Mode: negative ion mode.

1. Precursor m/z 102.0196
	50.0370 <5.1>
	57.0343 <13.3>
	58.0295 <23.3> = C2H4NO- (CO2 lost)
	59.0135 <19.5> = C2H3O2- (HNCO lost)
	61.0175 <5.4>
	74.0250 <31.9> = C2H4NO2- (CO lost)
	85.0299 <6.9>
	102.0195 <100.0> = C3H4NO3- (precursor)
ID: Tentatively N-formylglycine, O=CNCC(=O)O (C3H5NO3, [M-H]-). Likely class: Carboxylic acids and derivatives. RT 3.5 min. Collision energy 40.
Structure candidates for C3H5NO3 [M-H]-, most likely first: N-formylglycine, O=CNCC(=O)O 0.69; not listed 0.31

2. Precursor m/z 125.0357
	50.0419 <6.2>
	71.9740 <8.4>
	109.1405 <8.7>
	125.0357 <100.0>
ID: Best ion formula, uncertain: C5H5N2O2-. A better scan would help confirm this. RT 3.5 min. Collision energy 40.

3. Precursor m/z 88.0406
	59.0136 <1.9> = C2H3O2- (CH3N lost)
	61.9649 <1.4>
	71.0138 <7.0> = C3H3O2- (NH3 lost)
	79.0518 <1.4>
	81.0415 <1.4>
	88.0406 <100.0> = C3H6NO2- (precursor)
ID: Likely formula C3H7NO2 ([M-H]-, ion C3H6NO2-). RT 3.6 min. Collision energy 40.
Structure candidates for C3H7NO2 [M-H]-, most likely first: beta-Alanine, NCCC(=O)O 0.48; not listed 0.52

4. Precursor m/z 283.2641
	59.0135 <3.3> = C2H3O2-
	221.1912 <2.3> = C15H25O- (C3H10O lost)
	283.2644 <100.0> = C18H35O2- (precursor)
ID: Ion formula C18H35O2-; adduct and structure open. A better scan would help confirm this. RT 3.6 min. Collision energy 40.
Structure candidates for C18H36O2 [M-H]-, most likely first: Palmityl acetate, CCCCCCCCCCCCCCCCOC(C)=O 0.29; not listed 0.71

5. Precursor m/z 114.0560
	59.0135 <1.6> = C2H3O2- (C3H5N lost)
	66.0347 <2.5> = C4H4N- (CH4O2 lost)
	68.9957 <2.1>
	72.0088 <2.2> = C2H2NO2- (C3H6 lost)
	73.0406 <2.5>
	86.0242 <2.3> = C3H4NO2- (C2H4 lost)
	91.9158 <2.2>
	108.8936 <1.8>
	114.0560 <100.0> = C5H8NO2- (precursor)
ID: Likely formula C5H9NO2 ([M-H]-, ion C5H8NO2-). RT 3.6 min. Collision energy 40.
Structure candidates for C5H9NO2 [M-H]-, most likely first: N-Allylglycine, C=CCNCC(=O)O 0.12; not listed 0.88

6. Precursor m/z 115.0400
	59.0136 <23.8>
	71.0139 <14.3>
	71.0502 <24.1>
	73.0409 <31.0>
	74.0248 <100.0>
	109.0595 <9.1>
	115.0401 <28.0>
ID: Ion formula C5H7O3-; adduct and structure open. Some main peaks are unassigned, so the spectrum may be mixed. RT 3.7 min. Collision energy 40.

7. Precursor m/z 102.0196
	57.0343 <12.7>
	58.0296 <19.6> = C2H4NO- (CO2 lost)
	59.0136 <21.4> = C2H3O2- (HNCO lost)
	73.0293 <5.8>
	74.0248 <37.7> = C2H4NO2- (CO lost)
	85.0296 <6.7>
	100.0039 <6.0>
	102.0197 <100.0> = C3H4NO3- (precursor)
ID: Tentatively N-formylglycine, O=CNCC(=O)O (C3H5NO3, [M-H]-). RT 3.7 min. Collision energy 40.
Structure candidates for C3H5NO3 [M-H]-, most likely first: N-formylglycine, O=CNCC(=O)O 0.70; not listed 0.30

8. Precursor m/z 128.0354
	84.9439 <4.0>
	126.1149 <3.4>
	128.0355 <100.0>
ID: Best ion formula, uncertain: C5H6NO3-. A better scan would help confirm this. RT 3.7 min. Collision energy 40.

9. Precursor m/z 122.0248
	53.9147 <3.0>
	72.9516 <4.1>
	73.8893 <3.3>
	78.0351 <100.0> = C5H4N- (CO2 lost)
	94.1282 <4.3>
	97.0232 <3.6>
	122.0248 <34.1> = C6H4NO2- (precursor)
ID: Tentatively nicotinic acid, O=C(O)c1cccnc1 (C6H5NO2, [M-H]-). RT 3.7 min. Collision energy 40.
Structure candidates for C6H5NO2 [M-H]-, most likely first: nicotinic acid, O=C(O)c1cccnc1 0.52; Isonicotinic acid, O=C(O)c1ccncc1 0.04; not listed 0.44

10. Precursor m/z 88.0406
	55.9317 <1.8>
	59.0136 <2.2> = C2H3O2- (CH3N lost)
	71.0139 <6.1> = C3H3O2- (NH3 lost)
	88.0406 <100.0> = C3H6NO2- (precursor)
ID: Best ion formula, uncertain: C3H6NO2-. RT 3.8 min. Collision energy 40.

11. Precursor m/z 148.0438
	59.0137 <4.4> = C2H3O2- (C3H7NS lost)
	70.0299 <78.4> = C3H4NO- (C2H6OS lost)
	72.0456 <27.0> = C3H6NO- (C2H4OS lost)
	86.0253 <11.9> = C3H4NO2- (C2H6S lost)
	88.0406 <16.6> = C3H6NO2- (C2H4S lost)
	100.0402 <15.5> = C4H6NO2- (CH4S lost)
	101.0245 <6.5>
	120.0666 <100.0>
	130.0511 <8.0>
	141.8314 <4.4>
	148.0436 <12.7> = C5H10NO2S- (precursor)
ID: Ion formula C5H10NO2S-; adduct and structure open. Likely class: Carboxylic acids and derivatives. RT 3.8 min. Collision energy 40.

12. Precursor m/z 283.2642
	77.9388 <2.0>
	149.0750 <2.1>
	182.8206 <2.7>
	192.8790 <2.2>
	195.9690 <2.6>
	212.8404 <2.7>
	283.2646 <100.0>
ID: Best ion formula, uncertain: C18H35O2-. A better scan would help confirm this. RT 3.8 min. Collision energy 40.

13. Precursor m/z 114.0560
	53.0469 <1.8>
	72.0091 <2.1> = C2H2NO2- (C3H6 lost)
	79.0750 <2.0>
	86.0250 <3.1> = C3H4NO2- (C2H4 lost)
	114.0560 <100.0> = C5H8NO2- (precursor)
ID: Likely formula C5H9NO2 ([M-H]-, ion C5H8NO2-). RT 3.8 min. Collision energy 40.

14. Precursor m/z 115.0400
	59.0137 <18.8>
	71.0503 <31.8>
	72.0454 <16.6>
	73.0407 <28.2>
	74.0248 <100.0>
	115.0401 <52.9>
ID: Ion formula C5H7O3-; adduct and structure open. RT 3.9 min. Collision energy 40.

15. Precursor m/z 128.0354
	52.9486 <2.4>
	82.0303 <2.9> = C4H4NO- (CH2O2 lost)
	128.0354 <100.0> = C5H6NO3- (precursor)
ID: Best ion formula, uncertain: C5H6NO3-. A better scan would help confirm this. RT 3.9 min. Collision energy 40.

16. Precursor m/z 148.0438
	57.9814 <4.7>
	63.9322 <5.2>
	70.0299 <90.3> = C3H4NO- (C2H6OS lost)
	72.0455 <26.3> = C3H6NO- (C2H4OS lost)
	78.0500 <5.3>
	86.0250 <10.9> = C3H4NO2- (C2H6S lost)
	88.0407 <22.0> = C3H6NO2- (C2H4S lost)
	100.0405 <13.1> = C4H6NO2- (CH4S lost)
	105.0709 <9.3>
	120.0666 <100.0>
	123.9597 <6.0>
	130.0512 <12.5>
	139.1093 <5.9>
	148.0434 <11.1> = C5H10NO2S- (precursor)
ID: Ion formula C5H10NO2S-; adduct and structure open. Likely class: Carboxylic acids and derivatives. RT 4.0 min. Collision energy 40.

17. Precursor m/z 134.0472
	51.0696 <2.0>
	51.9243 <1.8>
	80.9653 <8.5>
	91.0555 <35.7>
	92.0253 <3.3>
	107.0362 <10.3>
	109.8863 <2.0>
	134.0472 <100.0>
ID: Ion formula C5H4N5-; adduct and structure open. RT 4.0 min. Collision energy 40.

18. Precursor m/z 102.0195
	52.0266 <4.9>
	57.0343 <17.1>
	58.0296 <15.2> = C2H4NO- (CO2 lost)
	59.0137 <28.4> = C2H3O2- (HNCO lost)
	72.0094 <7.4> = C2H2NO2- (CH2O lost)
	74.0248 <34.0> = C2H4NO2- (CO lost)
	102.0196 <100.0> = C3H4NO3- (precursor)
ID: Tentatively N-formylglycine, O=CNCC(=O)O (C3H5NO3, [M-H]-). RT 4.1 min. Collision energy 40.
Structure candidates for C3H5NO3 [M-H]-, most likely first: N-formylglycine, O=CNCC(=O)O 0.68; not listed 0.32

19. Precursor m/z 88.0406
	59.0135 <2.2> = C2H3O2- (CH3N lost)
	71.0140 <8.3> = C3H3O2- (NH3 lost)
	88.0406 <100.0> = C3H6NO2- (precursor)
ID: Tentatively Alanine, CC(N)C(=O)O or a related isomer (C3H7NO2, [M-H]-). Likely class: Carboxylic acids and derivatives. RT 4.2 min. Collision energy 40.
Structure candidates for C3H7NO2 [M-H]-, most likely first: Alanine, CC(N)C(=O)O 0.41; beta-Alanine, NCCC(=O)O 0.06; not listed 0.53

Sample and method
Organism or sample type: Mus musculus
MS platform: Thermo Q Exactive Orbitrap
Preparation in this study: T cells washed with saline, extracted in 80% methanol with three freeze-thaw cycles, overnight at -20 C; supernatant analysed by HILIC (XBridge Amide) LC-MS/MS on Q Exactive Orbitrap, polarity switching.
Sample: extract: 80% methanol; material: T cells; chromatography: HILIC; XBridge Amide (100 x 4.6mm,3.5um)
